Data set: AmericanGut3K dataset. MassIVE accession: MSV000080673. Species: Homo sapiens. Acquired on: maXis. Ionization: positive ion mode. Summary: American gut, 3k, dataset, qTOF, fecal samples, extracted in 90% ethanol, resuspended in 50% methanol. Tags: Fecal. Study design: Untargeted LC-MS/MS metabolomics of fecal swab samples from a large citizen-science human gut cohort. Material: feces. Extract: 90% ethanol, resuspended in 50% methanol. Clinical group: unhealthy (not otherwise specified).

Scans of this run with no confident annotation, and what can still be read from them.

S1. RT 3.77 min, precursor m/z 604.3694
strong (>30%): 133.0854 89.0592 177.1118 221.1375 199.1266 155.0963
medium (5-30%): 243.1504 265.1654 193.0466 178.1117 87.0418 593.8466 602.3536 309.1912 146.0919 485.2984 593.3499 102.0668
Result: Tentative composition C30H54NO11+. A better scan would help confirm this.
Annotated peaks: m/z 89.0592 C4H9O2+; m/z 133.0854 C6H13O3+; m/z 221.1375 C10H21O5+; m/z 265.1654 C15H23NO3+•; m/z 309.1912 C17H27NO4+•

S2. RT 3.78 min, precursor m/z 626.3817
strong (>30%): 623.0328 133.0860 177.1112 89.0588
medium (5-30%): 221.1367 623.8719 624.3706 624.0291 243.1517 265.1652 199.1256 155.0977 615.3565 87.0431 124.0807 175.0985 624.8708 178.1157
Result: Fragments with one fitting formula: 89.0588 C4H9O2+, 87.0431 C4H7O2+.

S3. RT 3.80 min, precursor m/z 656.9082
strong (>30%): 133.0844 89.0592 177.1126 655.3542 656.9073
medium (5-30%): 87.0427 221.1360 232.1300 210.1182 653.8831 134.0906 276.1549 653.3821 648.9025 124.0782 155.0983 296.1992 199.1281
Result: Fragments with one fitting formula: 89.0592 C4H9O2+, 87.0427 C4H7O2+.

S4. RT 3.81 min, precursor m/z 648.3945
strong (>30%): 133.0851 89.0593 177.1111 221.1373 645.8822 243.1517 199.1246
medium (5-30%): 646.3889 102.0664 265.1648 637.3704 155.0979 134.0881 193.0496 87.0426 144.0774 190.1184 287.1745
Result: Tentative composition C32H58NO12+. A better scan would help confirm this.
Annotated peaks: m/z 87.0426 C4H7O2+; m/z 89.0593 C4H9O2+; m/z 133.0851 C6H13O3+; m/z 221.1373 C10H21O5+; m/z 265.1648 C15H23NO3+•

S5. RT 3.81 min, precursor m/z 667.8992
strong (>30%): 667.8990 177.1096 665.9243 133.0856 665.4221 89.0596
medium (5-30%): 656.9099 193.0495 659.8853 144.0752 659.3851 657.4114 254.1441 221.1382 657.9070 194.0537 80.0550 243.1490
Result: Fragments with one fitting formula: 144.0752 C5H10N3O2+, 133.0856 C6H13O3+, 89.0596 C4H9O2+.

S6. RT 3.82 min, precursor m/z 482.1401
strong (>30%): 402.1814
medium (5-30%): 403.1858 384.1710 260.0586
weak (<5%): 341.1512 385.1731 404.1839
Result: Likely formula C21H24FN3O7S ([M+H]+, ion C21H25FN3O7S+). Likely class: Quinolines and derivatives.
Candidates for C21H24FN3O7S [M+H]+, with the chance of each: COc1c(N2CC3CCCN(S(=O)(=O)O)C3C2)c(F)cc2c(=O)c(C(=O)O)cn(C3CC3)c12 (50%); COc1c(N2CC3CCCNC3C2)c(F)cc2c(=O)c(C(=O)OS(=O)(=O)O)cn(C3CC3)c12 (17%); something else (33%)
Annotated peaks: m/z 260.0586 C7H15FNO6S+; m/z 384.1710 C21H23FN3O3+; m/z 402.1814 C21H25FN3O4+

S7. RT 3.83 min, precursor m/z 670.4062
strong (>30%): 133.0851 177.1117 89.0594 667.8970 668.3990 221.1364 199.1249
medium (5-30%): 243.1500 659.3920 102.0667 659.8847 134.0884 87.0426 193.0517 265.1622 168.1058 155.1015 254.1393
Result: Fragments with one fitting formula: 133.0851 C6H13O3+, 89.0594 C4H9O2+, 87.0426 C4H7O2+.

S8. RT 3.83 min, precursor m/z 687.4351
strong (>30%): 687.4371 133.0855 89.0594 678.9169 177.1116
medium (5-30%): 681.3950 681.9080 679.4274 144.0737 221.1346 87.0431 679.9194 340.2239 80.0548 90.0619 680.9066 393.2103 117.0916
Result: Fragments with one fitting formula: 133.0855 C6H13O3+, 89.0594 C4H9O2+, 87.0431 C4H7O2+.

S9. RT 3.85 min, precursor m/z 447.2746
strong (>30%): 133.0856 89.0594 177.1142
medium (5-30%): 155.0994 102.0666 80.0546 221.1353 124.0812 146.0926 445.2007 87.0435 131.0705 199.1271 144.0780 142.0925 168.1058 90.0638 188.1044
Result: Fragments with one fitting formula: 133.0856 C6H13O3+, 89.0594 C4H9O2+, 87.0435 C4H7O2+.

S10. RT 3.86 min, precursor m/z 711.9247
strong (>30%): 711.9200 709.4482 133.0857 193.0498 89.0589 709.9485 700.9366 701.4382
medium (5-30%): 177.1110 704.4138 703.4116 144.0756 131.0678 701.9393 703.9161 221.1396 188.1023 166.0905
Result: Fragments with one fitting formula: 144.0756 C5H10N3O2+, 133.0857 C6H13O3+, 89.0589 C4H9O2+.

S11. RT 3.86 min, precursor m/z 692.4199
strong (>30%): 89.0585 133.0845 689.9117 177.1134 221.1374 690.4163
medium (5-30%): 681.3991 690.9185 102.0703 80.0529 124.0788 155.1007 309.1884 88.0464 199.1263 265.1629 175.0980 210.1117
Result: Tentative composition C34H62NO13+. A better scan would help confirm this.
Annotated peaks: m/z 89.0585 C4H9O2+; m/z 133.0845 C6H13O3+; m/z 210.1117 C11H16NO3+; m/z 221.1374 C10H21O5+; m/z 265.1629 C12H25O6+; m/z 309.1884 C14H29O7+

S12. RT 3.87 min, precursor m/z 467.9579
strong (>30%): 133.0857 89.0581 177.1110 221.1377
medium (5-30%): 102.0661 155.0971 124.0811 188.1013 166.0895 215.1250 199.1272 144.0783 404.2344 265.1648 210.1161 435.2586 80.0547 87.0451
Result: Fragments with one fitting formula: 133.0857 C6H13O3+.

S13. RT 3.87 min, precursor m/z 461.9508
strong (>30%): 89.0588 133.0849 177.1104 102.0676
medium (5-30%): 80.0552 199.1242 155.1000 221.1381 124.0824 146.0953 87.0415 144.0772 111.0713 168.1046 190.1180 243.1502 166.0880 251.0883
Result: Fragments with one fitting formula: 146.0953 C10H12N+, 89.0588 C4H9O2+.

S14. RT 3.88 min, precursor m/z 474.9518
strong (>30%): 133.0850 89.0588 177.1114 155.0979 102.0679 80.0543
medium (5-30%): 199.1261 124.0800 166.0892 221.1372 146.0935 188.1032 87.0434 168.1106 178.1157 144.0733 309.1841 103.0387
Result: Fragments with one fitting formula: 133.0850 C6H13O3+, 103.0387 C4H7O3+, 89.0588 C4H9O2+, 87.0434 C4H7O2+.

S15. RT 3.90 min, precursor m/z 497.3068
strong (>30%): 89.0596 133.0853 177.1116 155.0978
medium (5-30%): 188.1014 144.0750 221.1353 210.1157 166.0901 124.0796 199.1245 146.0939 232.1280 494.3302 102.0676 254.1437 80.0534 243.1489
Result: Fragments with one fitting formula: 144.0750 C5H10N3O2+, 133.0853 C6H13O3+, 89.0596 C4H9O2+.

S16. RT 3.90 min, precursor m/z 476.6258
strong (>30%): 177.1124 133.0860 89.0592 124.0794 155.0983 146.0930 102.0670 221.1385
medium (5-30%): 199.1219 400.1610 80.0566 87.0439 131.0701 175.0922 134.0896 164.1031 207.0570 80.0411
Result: Fragments with one fitting formula: 131.0701 C6H11O3+, 89.0592 C4H9O2+, 87.0439 C4H7O2+.

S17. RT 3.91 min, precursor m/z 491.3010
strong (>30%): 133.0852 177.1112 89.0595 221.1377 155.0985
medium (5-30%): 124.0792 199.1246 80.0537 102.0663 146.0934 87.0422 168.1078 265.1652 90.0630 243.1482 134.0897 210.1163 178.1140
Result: Tentative composition C28H43O7+. A better scan would help confirm this.

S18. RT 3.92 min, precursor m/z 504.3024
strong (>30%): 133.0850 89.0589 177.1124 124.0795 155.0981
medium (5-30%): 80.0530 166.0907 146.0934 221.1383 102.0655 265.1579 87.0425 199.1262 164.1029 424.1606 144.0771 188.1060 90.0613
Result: Tentative composition C21H46NO12+. A better scan would help confirm this.
Annotated peaks: m/z 87.0425 C4H7O2+; m/z 89.0589 C4H9O2+; m/z 133.0850 C6H13O3+; m/z 188.1060 C12H14NO+; m/z 221.1383 C13H19NO2+•; m/z 265.1579 C19H21O+

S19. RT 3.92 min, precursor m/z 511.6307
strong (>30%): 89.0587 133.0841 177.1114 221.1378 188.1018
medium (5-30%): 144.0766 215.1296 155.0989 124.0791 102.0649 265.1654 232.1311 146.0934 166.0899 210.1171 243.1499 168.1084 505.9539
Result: Fragments with one fitting formula: 102.0649 C3H8N3O+, 89.0587 C4H9O2+.

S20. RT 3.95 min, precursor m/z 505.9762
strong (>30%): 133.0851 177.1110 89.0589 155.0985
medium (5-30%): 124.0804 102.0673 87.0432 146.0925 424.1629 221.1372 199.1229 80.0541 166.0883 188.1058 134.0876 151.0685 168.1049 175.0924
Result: Fragments with one fitting formula: 133.0851 C6H13O3+, 89.0589 C4H9O2+, 87.0432 C4H7O2+.

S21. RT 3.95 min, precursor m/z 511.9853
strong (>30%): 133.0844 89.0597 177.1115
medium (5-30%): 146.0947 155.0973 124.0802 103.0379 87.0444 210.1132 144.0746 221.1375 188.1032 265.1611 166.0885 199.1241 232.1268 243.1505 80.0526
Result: Fragments with one fitting formula: 146.0947 C10H12N+, 103.0379 C4H7O3+, 89.0597 C4H9O2+.

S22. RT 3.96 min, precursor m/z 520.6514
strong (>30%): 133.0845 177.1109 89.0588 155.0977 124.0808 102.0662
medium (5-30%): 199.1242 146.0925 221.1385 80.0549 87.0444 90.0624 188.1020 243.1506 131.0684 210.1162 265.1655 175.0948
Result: Fragments with one fitting formula: 89.0588 C4H9O2+.

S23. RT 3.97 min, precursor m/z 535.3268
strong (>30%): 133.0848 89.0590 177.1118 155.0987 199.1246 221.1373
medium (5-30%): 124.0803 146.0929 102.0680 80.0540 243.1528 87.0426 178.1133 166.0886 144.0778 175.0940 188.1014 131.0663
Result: Tentative composition C30H47O8+. A better scan would help confirm this.
Annotated peaks: m/z 87.0426 C4H7O2+

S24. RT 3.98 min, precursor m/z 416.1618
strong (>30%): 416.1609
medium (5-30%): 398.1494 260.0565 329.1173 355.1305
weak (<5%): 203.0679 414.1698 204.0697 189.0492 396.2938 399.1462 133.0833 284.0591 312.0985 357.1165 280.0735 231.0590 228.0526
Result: Likely formula C21H22FN3O5 ([M+H]+, ion C21H23FN3O5+).
Candidates for C21H22FN3O5 [M+H]+, with the chance of each: COc1c(N2CC3CCC(=O)NC3C2)c(F)cc2c(=O)c(C(=O)O)cn(C3CC3)c12 (38%); COc1c(N2CC3CCNC(=O)C3C2)c(F)cc2c(=O)c(C(=O)O)cn(C3CC3)c12 (6%); COc1c(N2CC3NCCCC3C2=O)c(F)cc2cc(C(=O)O)c(=O)n(C3CC3)c12 (in silico) (3%); something else (53%)
Annotated peaks: m/z 189.0492 C6H9N2O5+; m/z 203.0679 C12H11O3+; m/z 260.0565 C13H9FN2O3+•; m/z 312.0985 C13H15FN3O5+; m/z 329.1173 C19H18FO4+; m/z 398.1494 C21H21FN3O4+; m/z 416.1609 C21H23FN3O5+ (precursor)

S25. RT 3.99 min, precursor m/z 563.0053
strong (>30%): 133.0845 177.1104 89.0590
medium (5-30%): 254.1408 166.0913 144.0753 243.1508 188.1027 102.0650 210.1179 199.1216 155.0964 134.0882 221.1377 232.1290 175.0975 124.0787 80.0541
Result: Fragments with one fitting formula: 144.0753 C5H10N3O2+, 102.0650 C3H8N3O+, 89.0590 C4H9O2+.
